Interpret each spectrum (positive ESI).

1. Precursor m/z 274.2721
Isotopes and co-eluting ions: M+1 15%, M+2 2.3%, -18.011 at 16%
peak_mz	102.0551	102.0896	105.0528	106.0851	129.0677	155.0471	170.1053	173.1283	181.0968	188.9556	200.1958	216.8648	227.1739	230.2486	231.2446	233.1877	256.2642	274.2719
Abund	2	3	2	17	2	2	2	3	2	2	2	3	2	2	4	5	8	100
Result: Best ion formula, uncertain: C16H36NO2+. RT 954 s. Energy setting: 19.

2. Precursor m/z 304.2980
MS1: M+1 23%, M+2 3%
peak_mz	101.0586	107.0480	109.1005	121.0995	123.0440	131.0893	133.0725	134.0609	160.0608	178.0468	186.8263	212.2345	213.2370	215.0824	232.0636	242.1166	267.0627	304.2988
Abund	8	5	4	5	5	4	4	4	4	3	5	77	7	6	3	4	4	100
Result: Best ion formula, uncertain: C21H38N+. RT 954 s. Energy setting: 22.

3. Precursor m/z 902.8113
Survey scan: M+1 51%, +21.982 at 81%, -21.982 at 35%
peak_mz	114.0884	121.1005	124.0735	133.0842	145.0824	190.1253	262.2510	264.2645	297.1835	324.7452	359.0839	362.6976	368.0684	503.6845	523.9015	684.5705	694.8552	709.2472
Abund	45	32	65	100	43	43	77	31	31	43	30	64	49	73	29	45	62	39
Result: Best ion formula, uncertain: C57H108NO6+. Much of the strong signal is not assigned to this ion. RT 935 s. Energy setting: 70.

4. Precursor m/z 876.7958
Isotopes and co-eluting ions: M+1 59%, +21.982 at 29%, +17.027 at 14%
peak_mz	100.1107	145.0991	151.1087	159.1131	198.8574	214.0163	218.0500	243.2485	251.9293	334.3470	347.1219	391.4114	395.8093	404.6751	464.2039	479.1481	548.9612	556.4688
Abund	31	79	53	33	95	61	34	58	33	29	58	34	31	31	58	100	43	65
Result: Best ion formula, uncertain: C55H106NO6+. A better scan would help confirm this. Much of the strong signal is not assigned to this ion. RT 943 s. Energy setting: 68.

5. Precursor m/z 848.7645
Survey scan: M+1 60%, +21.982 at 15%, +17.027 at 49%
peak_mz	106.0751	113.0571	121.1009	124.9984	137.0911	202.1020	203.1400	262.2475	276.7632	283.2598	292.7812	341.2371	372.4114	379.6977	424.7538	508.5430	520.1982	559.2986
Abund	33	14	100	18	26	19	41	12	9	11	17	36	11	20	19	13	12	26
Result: Best ion formula, uncertain: C53H102NO6+. Much of the strong signal is not assigned to this ion. RT 944 s. Energy setting: 65.

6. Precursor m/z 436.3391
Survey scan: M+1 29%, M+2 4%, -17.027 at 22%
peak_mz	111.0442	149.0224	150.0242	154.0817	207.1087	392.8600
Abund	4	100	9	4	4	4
label	-	C8H5O3+	-	-	-	-
Result: Best ion formula, uncertain: C26H46NO4+. Class: Benzene and substituted derivatives. RT 933 s. Energy setting: 32.

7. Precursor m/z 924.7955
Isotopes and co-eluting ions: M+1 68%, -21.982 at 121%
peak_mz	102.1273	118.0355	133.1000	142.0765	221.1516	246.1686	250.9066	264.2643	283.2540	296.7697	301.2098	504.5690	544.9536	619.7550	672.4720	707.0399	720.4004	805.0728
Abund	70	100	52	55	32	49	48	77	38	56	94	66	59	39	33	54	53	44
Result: Best ion formula, uncertain: C57H107NNaO6+. This ion alone may not settle the call. Much of the strong signal is not assigned to this ion. RT 951 s. Energy setting: 72.

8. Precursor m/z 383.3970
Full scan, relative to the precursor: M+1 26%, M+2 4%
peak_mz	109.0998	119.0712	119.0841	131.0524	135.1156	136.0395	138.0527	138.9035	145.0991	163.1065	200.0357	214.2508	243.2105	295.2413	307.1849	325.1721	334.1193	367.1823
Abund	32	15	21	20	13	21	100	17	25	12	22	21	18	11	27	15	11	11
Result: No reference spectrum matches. No formula scored well. By mass alone: 163.1065 C6H15N2O3+, 135.1156 C10H15+, 119.0841 C9H11+. RT 932 s. Energy setting: 28.

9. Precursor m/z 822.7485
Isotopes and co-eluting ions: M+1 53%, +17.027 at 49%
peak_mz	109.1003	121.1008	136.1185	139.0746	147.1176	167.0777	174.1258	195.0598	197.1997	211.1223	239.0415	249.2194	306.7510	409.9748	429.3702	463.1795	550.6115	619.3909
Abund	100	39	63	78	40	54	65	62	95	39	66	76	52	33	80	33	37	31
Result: Best ion formula, uncertain: C51H100NO6+. A better scan would help confirm this. RT 945 s. Energy setting: 63.

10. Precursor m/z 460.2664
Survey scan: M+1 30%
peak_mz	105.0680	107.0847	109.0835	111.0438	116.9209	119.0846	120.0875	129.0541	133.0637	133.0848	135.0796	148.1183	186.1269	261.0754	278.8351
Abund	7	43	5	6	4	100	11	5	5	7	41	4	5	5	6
label	-	C8H11+	-	C6H7O2+	-	C9H11+	-	C6H9O3+	C9H9O+	-	C9H11O+	-	C13H16N+	-	-
Result: Best ion formula, uncertain: C26H38NO6+. RT 952 s. Energy setting: 34.

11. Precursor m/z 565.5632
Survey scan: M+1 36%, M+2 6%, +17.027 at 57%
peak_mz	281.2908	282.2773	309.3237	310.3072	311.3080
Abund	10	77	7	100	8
label	-	C18H36NO+	C20H41N2+	C20H40NO+	-
Result: [M+H]+ of C36H72N2O2; probably N-[2-(hexadecanoylamino)ethyl]octadecanamide, CCCCCCCCCCCCCCCCCC(=O)NCCNC(=O)CCCCCCCCCCCCCCC or a near isomer. Class: Fatty Acyls. RT 947 s. Energy setting: 43.
Structure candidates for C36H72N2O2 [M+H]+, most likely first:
- N-[2-(hexadecanoylamino)ethyl]octadecanamide, CCCCCCCCCCCCCCCCCC(=O)NCCNC(=O)CCCCCCCCCCCCCCC, p=0.73
- not listed, p=0.27

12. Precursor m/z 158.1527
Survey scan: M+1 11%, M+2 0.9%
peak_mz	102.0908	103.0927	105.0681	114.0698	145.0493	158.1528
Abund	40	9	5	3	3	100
label	C5H12NO+	-	-	-	-	C9H20NO+ (precursor)
Result: Ion C9H20NO+, likely [M+H]+ of C9H19NO; structure open. A better scan would help confirm this. RT 941 s. Energy setting: 10.
Structure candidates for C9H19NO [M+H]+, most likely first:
- N-(2-methylpropyl)pentanamide, CCCCC(=O)NCC(C)C, p=0.05
- N,N-dibutylformamide, CCCCN(C=O)CCCC, p=0.03
- 3-methyl-N-(2-methylpropyl)butanamide, CC(C)CNC(=O)CC(C)C, p=0.03
- not listed, p=0.89

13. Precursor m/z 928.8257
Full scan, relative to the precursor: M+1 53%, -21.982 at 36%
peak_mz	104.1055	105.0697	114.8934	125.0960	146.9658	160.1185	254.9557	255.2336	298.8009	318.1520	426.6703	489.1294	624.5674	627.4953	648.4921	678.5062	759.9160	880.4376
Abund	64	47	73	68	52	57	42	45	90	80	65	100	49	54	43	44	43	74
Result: Best ion formula, uncertain: C59H110NO6+. Much of the strong signal is not assigned to this ion. RT 944 s. Energy setting: 72.

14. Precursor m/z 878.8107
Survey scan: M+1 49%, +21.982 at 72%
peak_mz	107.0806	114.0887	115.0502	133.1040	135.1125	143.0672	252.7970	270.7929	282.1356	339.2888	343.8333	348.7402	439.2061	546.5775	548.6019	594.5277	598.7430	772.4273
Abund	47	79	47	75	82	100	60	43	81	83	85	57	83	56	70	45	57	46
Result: Best ion formula, uncertain: C55H108NO6+. A better scan would help confirm this. Much of the strong signal is not assigned to this ion. RT 935 s. Energy setting: 68.

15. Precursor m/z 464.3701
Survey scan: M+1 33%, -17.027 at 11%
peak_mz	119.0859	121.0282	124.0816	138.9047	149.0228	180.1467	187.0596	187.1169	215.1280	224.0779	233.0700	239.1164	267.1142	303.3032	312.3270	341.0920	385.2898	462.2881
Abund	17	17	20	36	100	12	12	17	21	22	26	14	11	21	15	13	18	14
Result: Best ion formula, uncertain: C28H50NO4+. A better scan would help confirm this. RT 943 s. Energy setting: 35.

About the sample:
Source: Homo sapiens
Mass spectrometer: Agilent 6550 QTOF
Material: follicular fluid
Method: RPLC positive mode
Sample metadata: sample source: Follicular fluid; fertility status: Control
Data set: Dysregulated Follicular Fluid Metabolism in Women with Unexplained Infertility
